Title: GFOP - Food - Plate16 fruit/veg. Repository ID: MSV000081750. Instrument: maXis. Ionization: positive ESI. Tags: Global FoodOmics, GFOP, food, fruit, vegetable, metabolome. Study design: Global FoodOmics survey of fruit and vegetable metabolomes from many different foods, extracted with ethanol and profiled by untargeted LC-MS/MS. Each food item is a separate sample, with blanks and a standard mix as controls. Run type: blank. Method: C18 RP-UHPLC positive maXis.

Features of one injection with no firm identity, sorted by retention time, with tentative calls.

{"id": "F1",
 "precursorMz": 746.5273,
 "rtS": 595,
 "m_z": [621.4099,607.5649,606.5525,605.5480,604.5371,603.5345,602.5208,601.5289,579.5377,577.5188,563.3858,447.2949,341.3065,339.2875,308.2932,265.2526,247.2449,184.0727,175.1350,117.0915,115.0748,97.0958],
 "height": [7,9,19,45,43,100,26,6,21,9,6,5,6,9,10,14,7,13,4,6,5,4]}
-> Tentative composition C36H76NO14+. This spectrum alone may not be enough to confirm it.

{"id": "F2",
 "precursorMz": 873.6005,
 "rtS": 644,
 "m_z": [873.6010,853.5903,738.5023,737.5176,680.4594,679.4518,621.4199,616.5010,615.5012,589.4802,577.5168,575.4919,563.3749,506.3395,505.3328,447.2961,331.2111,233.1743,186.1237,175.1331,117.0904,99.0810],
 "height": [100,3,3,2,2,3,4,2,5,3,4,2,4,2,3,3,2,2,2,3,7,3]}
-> Neutral losses: HF to 853.5903. No confident formula. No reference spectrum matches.

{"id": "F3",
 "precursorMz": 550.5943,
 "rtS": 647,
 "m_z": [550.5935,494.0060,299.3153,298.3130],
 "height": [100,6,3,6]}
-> Tentative composition C37H76NO+.

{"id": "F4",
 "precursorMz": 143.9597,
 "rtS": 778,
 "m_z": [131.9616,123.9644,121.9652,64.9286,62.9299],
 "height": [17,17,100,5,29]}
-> Reads as inorganic or metal-containing ion.
